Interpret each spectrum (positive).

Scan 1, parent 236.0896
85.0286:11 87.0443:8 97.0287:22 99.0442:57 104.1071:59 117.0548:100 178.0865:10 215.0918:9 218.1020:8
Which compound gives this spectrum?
Ion formula probably C10H15NNaO4+. Another ion of the same compound would help confirm this. (p = 0.77). Elutes at 37 s.

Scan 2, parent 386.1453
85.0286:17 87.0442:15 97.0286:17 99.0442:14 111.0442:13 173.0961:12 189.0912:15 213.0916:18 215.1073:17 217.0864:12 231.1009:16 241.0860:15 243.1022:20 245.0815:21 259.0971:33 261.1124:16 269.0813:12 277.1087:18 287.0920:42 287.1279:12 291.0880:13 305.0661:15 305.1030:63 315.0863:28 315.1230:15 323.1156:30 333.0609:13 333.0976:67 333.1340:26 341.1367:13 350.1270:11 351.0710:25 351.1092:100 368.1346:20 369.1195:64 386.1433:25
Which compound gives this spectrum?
Precursor loses NH3 to 369.1195, H2O to 368.1346, H2O + NH3 to 351.1092. Ion formula C17H24NO9+; adduct and structure open. (p = 1.00). Elutes at 45 s.

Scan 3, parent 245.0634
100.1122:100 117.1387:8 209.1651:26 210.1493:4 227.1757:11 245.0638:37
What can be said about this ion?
Unknown. Elutes at 106 s.

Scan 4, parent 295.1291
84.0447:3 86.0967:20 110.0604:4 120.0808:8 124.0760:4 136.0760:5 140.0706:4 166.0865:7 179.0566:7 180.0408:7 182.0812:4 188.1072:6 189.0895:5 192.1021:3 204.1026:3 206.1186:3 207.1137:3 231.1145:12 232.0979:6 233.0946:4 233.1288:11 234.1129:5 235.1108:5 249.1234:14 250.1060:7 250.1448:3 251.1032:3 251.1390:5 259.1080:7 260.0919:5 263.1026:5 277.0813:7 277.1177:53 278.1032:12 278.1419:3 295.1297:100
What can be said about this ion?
Precursor loses NH3 to 278.1032, H2O to 277.1177, CH2O2 to 249.1234, C5H7NO3 to 166.0865. Ion C14H19N2O5+, likely [M+H]+ of C14H18N2O5; structure open. (p = 0.78). Elutes at 134 s.

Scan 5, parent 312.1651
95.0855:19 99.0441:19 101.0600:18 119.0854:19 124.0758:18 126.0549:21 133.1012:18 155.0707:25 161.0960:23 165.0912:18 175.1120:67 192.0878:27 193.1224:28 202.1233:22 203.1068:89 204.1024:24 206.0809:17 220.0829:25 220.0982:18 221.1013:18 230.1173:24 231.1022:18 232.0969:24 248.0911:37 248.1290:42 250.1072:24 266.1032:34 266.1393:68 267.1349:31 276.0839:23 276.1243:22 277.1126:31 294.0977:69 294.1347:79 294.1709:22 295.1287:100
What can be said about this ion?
Precursor loses C3H9NO2 to 221.1013. Ion formula probably C12H26NO8+. The call may need more than this one scan. Elutes at 154 s.

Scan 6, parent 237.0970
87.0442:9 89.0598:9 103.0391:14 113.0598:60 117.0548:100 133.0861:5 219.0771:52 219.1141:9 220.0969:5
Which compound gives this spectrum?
Ion C9H17O7+, likely [M+H]+ of C9H16O7; structure open. (p = 0.79). Elutes at 176 s.

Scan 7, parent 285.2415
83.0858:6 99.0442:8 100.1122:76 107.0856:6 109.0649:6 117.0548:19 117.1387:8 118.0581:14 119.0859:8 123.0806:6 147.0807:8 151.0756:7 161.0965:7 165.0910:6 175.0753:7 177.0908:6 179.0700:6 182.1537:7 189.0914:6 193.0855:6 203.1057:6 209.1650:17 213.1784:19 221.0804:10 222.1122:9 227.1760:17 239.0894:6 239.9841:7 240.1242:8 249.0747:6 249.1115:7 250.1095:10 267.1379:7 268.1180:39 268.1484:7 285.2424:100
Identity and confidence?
Low-mass fragments fit 117.0548 C5H9O3+, 99.0442 C5H7O2+, 83.0858 C6H11+. Elutes at 193 s.

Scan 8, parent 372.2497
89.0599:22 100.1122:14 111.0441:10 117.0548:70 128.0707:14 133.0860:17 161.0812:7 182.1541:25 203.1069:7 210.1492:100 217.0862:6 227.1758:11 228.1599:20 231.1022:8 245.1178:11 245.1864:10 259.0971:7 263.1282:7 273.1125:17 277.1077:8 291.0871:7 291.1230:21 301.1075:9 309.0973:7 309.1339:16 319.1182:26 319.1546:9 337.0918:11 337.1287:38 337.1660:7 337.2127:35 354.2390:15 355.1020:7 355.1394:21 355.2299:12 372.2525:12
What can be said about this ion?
Precursor loses H2O to 354.2390, H2O + NH3 to 337.2127. Ion C18H34N3O5+, likely [M+H]+ of C18H33N3O5; structure open. (p = 0.81). Elutes at 230 s.

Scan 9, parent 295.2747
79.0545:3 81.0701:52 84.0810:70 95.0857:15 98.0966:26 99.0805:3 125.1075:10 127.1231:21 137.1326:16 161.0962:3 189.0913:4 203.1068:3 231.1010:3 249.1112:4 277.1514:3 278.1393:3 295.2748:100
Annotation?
Ion formula probably C18H35N2O+. (p = 0.79). Elutes at 288 s.

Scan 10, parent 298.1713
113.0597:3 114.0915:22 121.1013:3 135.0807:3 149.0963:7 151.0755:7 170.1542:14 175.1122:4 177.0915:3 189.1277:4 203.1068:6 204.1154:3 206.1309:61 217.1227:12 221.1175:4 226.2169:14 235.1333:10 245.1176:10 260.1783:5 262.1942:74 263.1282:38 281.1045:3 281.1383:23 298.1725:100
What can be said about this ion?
Precursor loses HCl to 262.1942. Elutes at 329 s.

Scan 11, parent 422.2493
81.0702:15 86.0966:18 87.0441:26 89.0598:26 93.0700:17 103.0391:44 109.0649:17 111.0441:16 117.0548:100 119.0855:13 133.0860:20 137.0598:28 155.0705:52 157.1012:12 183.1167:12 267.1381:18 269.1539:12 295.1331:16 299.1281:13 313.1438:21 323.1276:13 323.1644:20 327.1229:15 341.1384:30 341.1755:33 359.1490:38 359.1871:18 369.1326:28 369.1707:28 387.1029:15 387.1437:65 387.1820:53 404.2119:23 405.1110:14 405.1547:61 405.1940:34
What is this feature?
Low-mass fragments fit 155.0705 C8H11O3+, 137.0598 C8H9O2+, 117.0548 C5H9O3+, 103.0391 C4H7O3+, 89.0598 C4H9O2+. Elutes at 341 s.

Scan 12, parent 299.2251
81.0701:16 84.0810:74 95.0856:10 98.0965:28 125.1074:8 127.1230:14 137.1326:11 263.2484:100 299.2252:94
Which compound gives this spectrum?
Precursor loses HCl to 263.2484. Low-mass fragments fit 137.1326 C10H17+, 127.1230 C7H15N2+, 98.0965 C6H12N+, 84.0810 C5H10N+, 81.0701 C6H9+. Elutes at 385 s.

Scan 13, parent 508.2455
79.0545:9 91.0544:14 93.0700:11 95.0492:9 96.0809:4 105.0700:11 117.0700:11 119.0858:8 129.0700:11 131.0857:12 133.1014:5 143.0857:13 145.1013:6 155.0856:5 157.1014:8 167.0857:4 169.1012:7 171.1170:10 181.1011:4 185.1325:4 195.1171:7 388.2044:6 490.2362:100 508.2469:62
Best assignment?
Precursor loses H2O to 490.2362. Low-mass fragments fit 143.0857 C11H11+, 131.0857 C10H11+, 117.0700 C9H9+, 93.0700 C7H9+, 91.0544 C7H7+. Ranked ion formulas (unconfirmed): C26H39NO7P+ (100% of fragment height). Top candidate: [M+H]+ of C26H38NO7P. Elutes at 405 s.

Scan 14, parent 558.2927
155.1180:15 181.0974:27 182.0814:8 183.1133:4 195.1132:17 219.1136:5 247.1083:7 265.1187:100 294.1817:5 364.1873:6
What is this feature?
Low-mass fragments fit 155.1180 C8H15N2O+. Ranked ion formulas (unconfirmed): C28H40N5O7+ (96% of fragment height). Elutes at 411 s.

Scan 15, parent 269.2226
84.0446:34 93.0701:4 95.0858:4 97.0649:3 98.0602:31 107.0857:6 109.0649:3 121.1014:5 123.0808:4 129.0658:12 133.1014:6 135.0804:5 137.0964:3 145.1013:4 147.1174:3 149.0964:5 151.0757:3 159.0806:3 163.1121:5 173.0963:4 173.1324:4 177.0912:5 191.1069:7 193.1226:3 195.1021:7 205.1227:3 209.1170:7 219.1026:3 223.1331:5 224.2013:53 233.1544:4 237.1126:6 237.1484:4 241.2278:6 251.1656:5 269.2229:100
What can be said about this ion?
Precursor loses CO to 241.2278, CH3NO to 224.2013. Low-mass fragments fit 129.0658 C5H9N2O2+, 121.1014 C9H13+, 107.0857 C8H11+, 98.0602 C5H8NO+, 84.0446 C4H6NO+. Ranked ion formulas (unconfirmed): C15H29N2O2+ (60% of fragment height). Elutes at 416 s.

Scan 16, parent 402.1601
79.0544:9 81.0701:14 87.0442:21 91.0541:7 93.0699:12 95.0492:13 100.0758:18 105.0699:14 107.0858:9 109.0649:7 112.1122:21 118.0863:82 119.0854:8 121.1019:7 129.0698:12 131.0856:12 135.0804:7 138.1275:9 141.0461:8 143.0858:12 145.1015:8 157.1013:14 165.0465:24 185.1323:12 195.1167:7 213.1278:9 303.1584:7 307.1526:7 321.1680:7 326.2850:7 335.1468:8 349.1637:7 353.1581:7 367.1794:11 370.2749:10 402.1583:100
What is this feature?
Low-mass fragments fit 157.1013 C12H13+, 118.0863 C5H12NO2+, 112.1122 C7H14N+, 100.0758 C5H10NO+, 87.0442 C4H7O2+. Elutes at 438 s.

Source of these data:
Source given for the study: Ocean Environmental Samples
MS platform: Q Exactive
Study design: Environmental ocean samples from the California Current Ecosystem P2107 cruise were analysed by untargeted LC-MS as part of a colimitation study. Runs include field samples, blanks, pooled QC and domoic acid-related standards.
Sample: method: Q Exactive
Dataset: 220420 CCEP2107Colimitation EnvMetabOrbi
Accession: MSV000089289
